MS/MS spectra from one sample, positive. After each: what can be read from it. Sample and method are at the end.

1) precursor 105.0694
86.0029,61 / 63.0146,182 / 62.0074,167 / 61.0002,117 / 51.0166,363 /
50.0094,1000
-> Ion formula C8H9+; adduct and structure open. Much of the strong signal is not assigned to this ion. Observed at 2.1 min.

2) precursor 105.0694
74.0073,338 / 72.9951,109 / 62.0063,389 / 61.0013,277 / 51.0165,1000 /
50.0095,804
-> Ion formula C8H9+; adduct and structure open. Much of the strong signal is not assigned to this ion. Observed at 2.0 min.

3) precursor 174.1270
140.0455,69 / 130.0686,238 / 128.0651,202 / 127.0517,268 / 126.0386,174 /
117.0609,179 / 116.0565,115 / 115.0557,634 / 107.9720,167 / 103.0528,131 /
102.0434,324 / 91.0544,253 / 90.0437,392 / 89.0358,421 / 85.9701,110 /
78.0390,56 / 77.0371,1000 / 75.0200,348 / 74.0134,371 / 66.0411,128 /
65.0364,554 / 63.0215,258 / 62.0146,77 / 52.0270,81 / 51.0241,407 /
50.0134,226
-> Ion formula C12H16N+; adduct and structure open. This scan alone may not settle the call. Much of the strong signal is not assigned to this ion. Observed at 2.2 min.

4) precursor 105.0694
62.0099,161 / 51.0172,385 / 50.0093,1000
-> Ion formula C8H9+; adduct and structure open. Much of the strong signal is not assigned to this ion. Observed at 2.0 min.

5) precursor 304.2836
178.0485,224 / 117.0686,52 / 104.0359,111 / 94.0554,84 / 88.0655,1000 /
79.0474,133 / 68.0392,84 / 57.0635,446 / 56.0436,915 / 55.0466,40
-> Tentative composition C17H38NO3+. Another ion of the same compound would help confirm this. Much of the strong signal is not assigned to this ion. Observed at 2.2 min.

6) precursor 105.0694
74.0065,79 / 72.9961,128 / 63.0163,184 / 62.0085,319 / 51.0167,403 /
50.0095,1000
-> Ion formula C8H9+; adduct and structure open. Much of the strong signal is not assigned to this ion. Observed at 2.1 min.

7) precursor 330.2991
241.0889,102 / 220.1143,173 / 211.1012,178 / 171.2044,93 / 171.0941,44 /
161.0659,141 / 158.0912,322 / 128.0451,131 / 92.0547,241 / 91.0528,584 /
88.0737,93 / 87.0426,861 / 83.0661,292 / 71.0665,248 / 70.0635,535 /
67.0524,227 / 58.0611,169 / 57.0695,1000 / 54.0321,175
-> Tentative composition C19H40NO3+. Observed at 2.3 min.
Annotated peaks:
- 54.0321 = C3H4N+
- 57.0695 = C4H9+
- 67.0524 = C5H7+
- 70.0635 = C4H8N+
- 87.0426 = C4H7O2+
- 91.0528 = C7H7+

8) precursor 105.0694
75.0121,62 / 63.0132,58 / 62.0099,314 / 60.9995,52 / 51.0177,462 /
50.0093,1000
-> Ion formula C8H9+; adduct and structure open. Much of the strong signal is not assigned to this ion. Observed at 2.1 min.

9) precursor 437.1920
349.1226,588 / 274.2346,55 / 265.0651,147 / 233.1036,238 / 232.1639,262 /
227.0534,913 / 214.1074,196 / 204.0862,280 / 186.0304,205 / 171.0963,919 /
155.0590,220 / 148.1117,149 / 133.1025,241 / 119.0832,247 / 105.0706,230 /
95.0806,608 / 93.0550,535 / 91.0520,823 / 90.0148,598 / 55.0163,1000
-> Tentative composition C24H30NaO6+. This scan alone may not settle the call. Observed at 2.2 min.
Annotated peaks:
- 93.0550 = C3H9O3+
- 105.0706 = C8H9+
- 233.1036 = C10H17O6+
- 265.0651 = C11H14NaO6+
Ranked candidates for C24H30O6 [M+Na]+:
- Eplerenone, COC(=O)C1CC2=CC(=O)CCC2(C)C23OC2CC2(C)C(CCC24CCC(=O)O4)C13 (0.24)
- none of these (0.76)

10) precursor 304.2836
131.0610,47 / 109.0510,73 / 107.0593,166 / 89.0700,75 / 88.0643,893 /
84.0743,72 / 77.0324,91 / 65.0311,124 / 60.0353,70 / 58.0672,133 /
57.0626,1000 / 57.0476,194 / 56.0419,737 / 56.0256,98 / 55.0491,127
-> Tentative composition C17H38NO3+. Another ion of the same compound would help confirm this. Much of the strong signal is not assigned to this ion. Observed at 2.2 min.

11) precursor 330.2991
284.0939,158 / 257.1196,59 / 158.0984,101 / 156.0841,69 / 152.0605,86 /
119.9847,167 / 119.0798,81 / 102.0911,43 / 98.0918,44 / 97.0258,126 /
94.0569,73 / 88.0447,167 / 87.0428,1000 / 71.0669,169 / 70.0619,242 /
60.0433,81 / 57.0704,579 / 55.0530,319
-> Tentative composition C19H40NO3+. Observed at 2.3 min.
Annotated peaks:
- 55.0530 = C4H7+
- 57.0704 = C4H9+
- 87.0428 = C4H7O2+
Ranked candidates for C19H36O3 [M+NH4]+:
- 7-octoxyheptyl 2-methylprop-2-enoate, C=C(C)C(=O)OCCCCCCCOCCCCCCCC (0.04)
- 12-propoxydodecyl 2-methylprop-2-enoate, C=C(C)C(=O)OCCCCCCCCCCCCOCCC (0.03)
- 6-nonoxyhexyl 2-methylprop-2-enoate, C=C(C)C(=O)OCCCCCCOCCCCCCCCC (0.03)
- none of these (0.90)

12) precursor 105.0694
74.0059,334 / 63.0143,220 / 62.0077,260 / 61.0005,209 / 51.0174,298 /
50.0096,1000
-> Ion formula C8H9+; adduct and structure open. Much of the strong signal is not assigned to this ion. Observed at 2.1 min.

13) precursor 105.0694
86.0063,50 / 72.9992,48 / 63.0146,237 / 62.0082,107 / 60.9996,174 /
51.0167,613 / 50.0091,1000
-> Ion formula C8H9+; adduct and structure open. Much of the strong signal is not assigned to this ion. Observed at 2.1 min.

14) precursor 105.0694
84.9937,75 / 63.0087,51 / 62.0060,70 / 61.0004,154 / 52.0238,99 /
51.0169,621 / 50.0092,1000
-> Ion formula C8H9+; adduct and structure open. Much of the strong signal is not assigned to this ion. Observed at 2.1 min.

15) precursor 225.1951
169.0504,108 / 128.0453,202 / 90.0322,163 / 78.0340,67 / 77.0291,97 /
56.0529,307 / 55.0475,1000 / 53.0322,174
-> Ion formula C13H25N2O+; adduct and structure open. This scan alone may not settle the call. Much of the strong signal is not assigned to this ion. Observed at 2.1 min.

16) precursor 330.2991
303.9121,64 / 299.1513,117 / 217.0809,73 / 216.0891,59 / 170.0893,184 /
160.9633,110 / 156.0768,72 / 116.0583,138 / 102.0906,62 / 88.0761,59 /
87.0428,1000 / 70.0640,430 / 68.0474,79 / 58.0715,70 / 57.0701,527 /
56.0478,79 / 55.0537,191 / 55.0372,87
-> Ion C19H40NO3+, likely [M+H]+ of C19H39NO3; structure open. Observed at 2.3 min.
Annotated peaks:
- 55.0537 = C4H7+
- 56.0478 = C3H6N+
- 57.0701 = C4H9+
- 70.0640 = C4H8N+
- 87.0428 = C4H7O2+
- 88.0761 = C4H10NO+
- 102.0906 = C5H12NO+

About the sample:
Sample origin: Antarctic bacteria
Acquired on: Agilent QTOF
Study: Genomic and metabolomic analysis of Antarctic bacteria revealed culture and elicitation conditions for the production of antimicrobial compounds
Tags: Metabolome, Antarctic, Bacteria
